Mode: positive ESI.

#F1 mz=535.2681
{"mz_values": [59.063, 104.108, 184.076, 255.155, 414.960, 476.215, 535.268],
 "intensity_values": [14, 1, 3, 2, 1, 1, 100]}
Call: Tentative composition C30H40NaO7+. This scan alone may not settle the call. Observed at 1.7 min.

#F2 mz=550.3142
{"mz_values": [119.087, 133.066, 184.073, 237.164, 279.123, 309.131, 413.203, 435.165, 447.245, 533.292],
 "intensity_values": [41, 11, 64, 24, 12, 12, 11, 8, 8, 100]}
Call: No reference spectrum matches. No formula scored well. Precursor loses NH3 to 533.292. Small ions: 119.087 C9H11+. Observed at 1.7 min.

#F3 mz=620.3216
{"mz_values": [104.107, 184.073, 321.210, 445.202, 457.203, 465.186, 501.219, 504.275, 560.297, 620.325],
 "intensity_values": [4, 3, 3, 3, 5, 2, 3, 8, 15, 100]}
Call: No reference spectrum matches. No formula scored well. Small ions: 104.107 C5H14NO+. Observed at 1.8 min.

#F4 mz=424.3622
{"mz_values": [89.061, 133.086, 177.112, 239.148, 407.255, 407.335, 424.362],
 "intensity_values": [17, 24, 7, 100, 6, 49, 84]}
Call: Likely Laureth-5, CCCCCCCCCCCCOCCOCCOCCOCCOCCO or a close isomer (C22H46O6, [M+NH4]+). Likely class: Organooxygen compounds. Observed at 1.8 min.
Structure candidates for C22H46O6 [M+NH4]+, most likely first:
0.78 Laureth-5, CCCCCCCCCCCCOCCOCCOCCOCCOCCO
0.04 CCCCCCCCCCC(C)OCCOCCOCCOCCOCCO
0.18 not listed
Assigned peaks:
424.362 C22H50NO6+ (precursor)
407.335 C22H47O6+
239.148 C10H23O6+

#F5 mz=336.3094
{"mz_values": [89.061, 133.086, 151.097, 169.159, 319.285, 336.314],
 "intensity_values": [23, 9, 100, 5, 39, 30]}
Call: Likely Triethylene Glycol Monododecyl Ether, CCCCCCCCCCCCOCCOCCOCCO or a close isomer (C18H38O4, [M+NH4]+). Likely class: Organooxygen compounds. Observed at 1.8 min.
Structure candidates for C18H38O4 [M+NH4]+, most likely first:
0.80 Triethylene Glycol Monododecyl Ether, CCCCCCCCCCCCOCCOCCOCCO
0.03 2-[2-[2-(10-methylundecoxy)ethoxy]ethoxy]ethanol, CC(C)CCCCCCCCCOCCOCCOCCO
0.17 not listed
Assigned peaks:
336.314 C18H42NO4+ (precursor)
319.285 C18H39O4+
169.159 C11H21O+
151.097 C6H15O4+

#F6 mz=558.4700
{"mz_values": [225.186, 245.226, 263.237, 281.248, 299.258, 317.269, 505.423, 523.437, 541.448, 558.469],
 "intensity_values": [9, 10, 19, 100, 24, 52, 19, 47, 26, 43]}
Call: Tentative composition C32H64NO6+. Observed at 1.8 min.
Assigned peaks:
558.469 C32H64NO6+ (precursor)
541.448 C32H61O6+
523.437 C32H59O5+
505.423 C32H57O4+
317.269 C18H37O4+
299.258 C18H35O3+
281.248 C18H33O2+
263.237 C18H31O+
245.226 C18H29+
225.186 C14H25O2+

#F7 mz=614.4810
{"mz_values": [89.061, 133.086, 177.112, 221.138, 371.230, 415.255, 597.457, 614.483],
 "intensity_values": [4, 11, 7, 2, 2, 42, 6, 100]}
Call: Likely formula C31H64O10 ([M+NH4]+, ion C31H68NO10+). Observed at 1.8 min.
Structure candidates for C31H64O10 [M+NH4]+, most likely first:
0.05 CCCCCCCCCCCCCOCCOCCOCCOCCOCCOCCOCCOCCOCCO
0.05 CCCCCCCC(CCCCC)OCCOCCOCCOCCOCCOCCOCCOCCOCCO
0.03 CCCCCCCCCCCC(C)OCCOCCOCCOCCOCCOCCOCCOCCOCCO (in silico)
0.87 not listed
Assigned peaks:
614.483 C31H68NO10+ (precursor)
597.457 C31H65O10+
415.255 C18H39O10+
371.230 C16H35O9+
221.138 C10H21O5+
177.112 C8H17O4+
133.086 C6H13O3+

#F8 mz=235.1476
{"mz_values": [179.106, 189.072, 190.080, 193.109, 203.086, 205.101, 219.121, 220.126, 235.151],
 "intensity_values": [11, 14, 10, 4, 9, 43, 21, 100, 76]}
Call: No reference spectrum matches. Formula candidates: C18H19+ (score 0.91, explains 40%). Observed at 1.9 min.

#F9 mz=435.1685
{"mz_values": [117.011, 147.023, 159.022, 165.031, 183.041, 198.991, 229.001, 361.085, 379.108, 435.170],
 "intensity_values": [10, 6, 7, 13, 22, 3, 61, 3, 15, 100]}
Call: Likely formula C19H32O7P2 ([M+H]+, ion C19H33O7P2+). Observed at 1.9 min.

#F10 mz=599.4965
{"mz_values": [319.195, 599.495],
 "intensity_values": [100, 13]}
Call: Tentative composition C34H67N2O6+. This ion alone may not settle the call. Observed at 1.9 min.

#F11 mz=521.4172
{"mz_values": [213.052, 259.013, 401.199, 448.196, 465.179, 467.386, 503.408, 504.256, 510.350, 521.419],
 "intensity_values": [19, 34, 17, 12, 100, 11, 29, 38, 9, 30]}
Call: Tentative composition C32H57O5+. Some main peaks are unassigned, so the spectrum may be mixed. Observed at 1.9 min.

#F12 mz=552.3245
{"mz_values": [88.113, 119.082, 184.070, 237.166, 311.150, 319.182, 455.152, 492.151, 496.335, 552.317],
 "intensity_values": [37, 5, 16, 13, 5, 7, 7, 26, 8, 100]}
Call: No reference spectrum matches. No formula scored well. Small ions: 119.082 C4H11N2O2+, 88.113 C5H14N+. Observed at 1.9 min.

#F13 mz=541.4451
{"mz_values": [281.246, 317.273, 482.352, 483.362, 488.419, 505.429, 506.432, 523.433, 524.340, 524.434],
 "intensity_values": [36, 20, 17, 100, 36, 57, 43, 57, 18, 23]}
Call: Tentative composition C32H61O6+. This scan alone may not settle the call. Observed at 2.0 min.

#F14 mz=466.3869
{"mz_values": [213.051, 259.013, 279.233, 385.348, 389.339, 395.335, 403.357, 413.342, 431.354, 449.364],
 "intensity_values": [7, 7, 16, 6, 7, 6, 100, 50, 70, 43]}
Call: A weak lead: FA 28:4;O2, C28H48O4, [M+NH4]+. Observed at 2.0 min.
Assigned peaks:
449.364 C28H49O4+
431.354 C28H47O3+
413.342 C28H45O2+
403.357 C27H47O2+
385.348 C27H45O+
279.233 C18H31O2+

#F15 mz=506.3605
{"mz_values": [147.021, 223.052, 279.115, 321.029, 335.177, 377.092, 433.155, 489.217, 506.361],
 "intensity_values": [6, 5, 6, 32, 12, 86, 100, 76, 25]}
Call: Tentative composition C26H53NO6P+. Some main peaks are unassigned, so the spectrum may be mixed. Observed at 2.0 min.

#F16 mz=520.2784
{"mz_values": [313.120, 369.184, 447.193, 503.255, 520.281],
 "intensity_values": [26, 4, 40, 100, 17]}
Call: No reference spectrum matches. Formula candidates: C30H38N3O5+ (score 0.35, explains 95%); C21H48NO9P2+ (score 0.12, explains 100%). Precursor loses NH3 to 503.255. Observed at 2.0 min.

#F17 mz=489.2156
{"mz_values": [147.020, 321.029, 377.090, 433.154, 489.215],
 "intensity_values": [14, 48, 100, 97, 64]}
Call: Tentative composition C23H39O7P2+. This ion alone may not settle the call. Observed at 2.0 min.
Assigned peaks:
489.215 C23H39O7P2+ (precursor)
433.154 C19H31O7P2+
377.090 C15H23O7P2+
321.029 C11H15O7P2+

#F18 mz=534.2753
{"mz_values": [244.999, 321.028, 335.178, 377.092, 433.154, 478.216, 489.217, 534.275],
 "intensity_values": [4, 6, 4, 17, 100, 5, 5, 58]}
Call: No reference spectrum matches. Formula candidates: C25H46NO7P2+ (score 0.09, explains 100%). Observed at 2.0 min.

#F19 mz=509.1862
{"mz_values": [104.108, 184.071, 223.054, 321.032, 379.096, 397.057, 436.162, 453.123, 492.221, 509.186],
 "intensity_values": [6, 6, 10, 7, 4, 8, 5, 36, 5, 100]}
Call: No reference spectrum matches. No formula scored well. Precursor loses C4H8 to 453.123. Small ions: 104.108 C5H14NO+. Observed at 2.1 min.

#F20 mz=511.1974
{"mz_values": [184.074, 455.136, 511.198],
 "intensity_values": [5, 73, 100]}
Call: Likely formula C23H38O7P2 ([M+Na]+, ion C23H38NaO7P2+). This ion alone may not settle the call. Observed at 2.1 min.
Assigned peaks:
511.198 C23H38NaO7P2+ (precursor)
455.136 C19H30NaO7P2+

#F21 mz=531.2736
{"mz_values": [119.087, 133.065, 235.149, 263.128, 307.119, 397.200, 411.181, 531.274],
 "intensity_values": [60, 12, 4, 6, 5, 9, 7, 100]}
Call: Tentative composition C33H39O6+. This ion alone may not settle the call. Observed at 2.1 min.
Assigned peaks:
531.274 C33H39O6+ (precursor)
411.181 C24H27O6+
397.200 C24H29O5+
307.119 C16H19O6+
263.128 C15H19O4+
235.149 C18H19+
133.065 C9H9O+
119.087 C9H11+

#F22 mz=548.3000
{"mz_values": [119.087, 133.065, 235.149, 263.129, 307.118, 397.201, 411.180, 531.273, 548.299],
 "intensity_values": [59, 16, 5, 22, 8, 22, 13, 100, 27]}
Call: Likely formula C33H38O6 ([M+NH4]+, ion C33H42NO6+). Observed at 2.1 min.
Assigned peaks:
548.299 C33H42NO6+ (precursor)
531.273 C33H39O6+
411.180 C24H27O6+
397.201 C24H29O5+
307.118 C16H19O6+
263.129 C15H19O4+
235.149 C18H19+
133.065 C9H9O+
119.087 C9H11+

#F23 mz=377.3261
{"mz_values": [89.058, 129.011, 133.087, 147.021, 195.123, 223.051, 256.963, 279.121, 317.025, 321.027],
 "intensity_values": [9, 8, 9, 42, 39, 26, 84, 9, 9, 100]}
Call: Tentative composition C21H45O5+. Observed at 2.1 min.

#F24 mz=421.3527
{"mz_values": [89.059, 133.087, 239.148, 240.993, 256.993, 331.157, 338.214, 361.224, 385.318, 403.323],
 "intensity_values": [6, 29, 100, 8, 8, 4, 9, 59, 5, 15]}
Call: Tentative composition C23H49O6+. This scan alone may not settle the call. Observed at 2.1 min.

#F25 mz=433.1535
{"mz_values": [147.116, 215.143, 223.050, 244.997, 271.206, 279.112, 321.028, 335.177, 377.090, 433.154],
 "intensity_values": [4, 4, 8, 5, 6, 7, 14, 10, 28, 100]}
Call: Likely formula C24H27O4P ([M+Na]+, ion C24H27NaO4P+). This ion alone may not settle the call. Observed at 2.1 min.
Assigned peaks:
433.154 C24H27NaO4P+ (precursor)
377.090 C20H19NaO4P+
321.028 C16H11NaO4P+
279.112 C13H21NaO3P+
244.997 C10H7NaO4P+
223.050 C9H13NaO3P+
215.143 C15H19O+
147.116 C11H15+

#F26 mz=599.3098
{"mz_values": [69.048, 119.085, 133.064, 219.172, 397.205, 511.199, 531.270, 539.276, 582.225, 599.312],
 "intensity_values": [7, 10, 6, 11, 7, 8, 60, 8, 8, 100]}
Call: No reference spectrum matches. No formula scored well. Small ions: 119.085 C9H11+. Observed at 2.1 min.

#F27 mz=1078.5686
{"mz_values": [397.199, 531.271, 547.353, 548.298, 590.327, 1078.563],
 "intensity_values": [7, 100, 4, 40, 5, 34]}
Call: Tentative composition C66H80NO12+. This ion alone may not settle the call. Some main peaks are unassigned, so the spectrum may be mixed. Observed at 2.1 min.

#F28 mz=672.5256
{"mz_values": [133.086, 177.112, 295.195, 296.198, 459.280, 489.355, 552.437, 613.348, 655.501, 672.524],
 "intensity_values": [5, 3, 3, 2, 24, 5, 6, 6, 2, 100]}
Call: Likely formula C34H70O11 ([M+NH4]+, ion C34H74NO11+). Likely class: Organooxygen compounds. Observed at 2.2 min.
Structure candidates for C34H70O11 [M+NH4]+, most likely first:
0.35 CCCCCCCCCCCCCCOCCOCCOCCOCCOCCOCCOCCOCCOCCOCCO
0.05 CCCCCCCCCCCCC(C)OCCOCCOCCOCCOCCOCCOCCOCCOCCOCCO (in silico)
0.60 not listed
Assigned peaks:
672.524 C34H74NO11+ (precursor)
655.501 C34H71O11+
552.437 C33H60O6+•
459.280 C20H43O11+
296.198 C17H28O4+•
295.195 C20H25NO+•
177.112 C8H17O4+
133.086 C6H13O3+

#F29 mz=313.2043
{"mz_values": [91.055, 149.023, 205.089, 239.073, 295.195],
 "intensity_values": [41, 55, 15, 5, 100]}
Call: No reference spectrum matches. No formula scored well. Precursor loses H2O to 295.195. Small ions: 91.055 C7H7+. Observed at 2.2 min.

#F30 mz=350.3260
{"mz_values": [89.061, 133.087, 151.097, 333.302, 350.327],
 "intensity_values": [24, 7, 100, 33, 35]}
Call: [M+NH4]+ of C19H40O4; a weak lead is 2-[2-(2-tridecoxyethoxy)ethoxy]ethanol, CCCCCCCCCCCCCOCCOCCOCCO or something close to it. Observed at 2.2 min.
Structure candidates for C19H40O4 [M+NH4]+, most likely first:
0.51 2-[2-(2-tridecoxyethoxy)ethoxy]ethanol, CCCCCCCCCCCCCOCCOCCOCCO
0.49 not listed
Assigned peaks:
350.327 C19H44NO4+ (precursor)
333.302 C19H41O4+
151.097 C6H15O4+

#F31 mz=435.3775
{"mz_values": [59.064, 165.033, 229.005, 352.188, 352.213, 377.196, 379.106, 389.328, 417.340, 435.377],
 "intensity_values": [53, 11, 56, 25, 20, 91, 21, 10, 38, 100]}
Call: Tentative composition C23H51N2O5+. This ion alone may not settle the call. Observed at 2.2 min.

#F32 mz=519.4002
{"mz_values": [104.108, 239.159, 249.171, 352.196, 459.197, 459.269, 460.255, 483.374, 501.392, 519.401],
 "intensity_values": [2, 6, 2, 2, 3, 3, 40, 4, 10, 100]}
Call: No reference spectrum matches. No formula scored well. Precursor loses H2O to 501.392. Small ions: 104.108 C5H14NO+. Observed at 2.2 min.

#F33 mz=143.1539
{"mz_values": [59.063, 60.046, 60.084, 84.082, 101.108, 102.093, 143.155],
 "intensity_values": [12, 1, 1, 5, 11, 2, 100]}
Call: Likely formula C8H18N2 ([M+H]+, ion C8H19N2+). Likely class: Organonitrogen compounds. Observed at 2.3 min.
Structure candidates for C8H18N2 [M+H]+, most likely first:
0.06 N,N'-di(propan-2-yl)ethene-1,2-diamine, CC(C)NC=CNC(C)C
0.06 N,N'-di(propan-2-yl)ethanimidamide, CC(=NC(C)C)NC(C)C
0.88 not listed
Assigned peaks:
143.155 C8H19N2+ (precursor)
101.108 C5H13N2+
84.082 C5H10N+

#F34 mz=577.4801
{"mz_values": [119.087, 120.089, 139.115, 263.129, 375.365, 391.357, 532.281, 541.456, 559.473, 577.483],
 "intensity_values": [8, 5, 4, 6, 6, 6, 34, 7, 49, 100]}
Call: Likely formula C36H64O5 ([M+H]+, ion C36H65O5+). This scan alone may not settle the call. Observed at 2.3 min.
Assigned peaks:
577.483 C36H65O5+ (precursor)
559.473 C36H63O4+
391.357 C26H47O2+
375.365 C26H47O+
263.129 C15H19O4+

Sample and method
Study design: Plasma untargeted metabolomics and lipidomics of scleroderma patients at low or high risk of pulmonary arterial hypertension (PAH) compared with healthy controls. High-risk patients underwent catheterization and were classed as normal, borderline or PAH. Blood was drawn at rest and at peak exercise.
Run details: method: reversed-phase LC-MS, positive mode, QTOF; run type: pooled QC
Dataset: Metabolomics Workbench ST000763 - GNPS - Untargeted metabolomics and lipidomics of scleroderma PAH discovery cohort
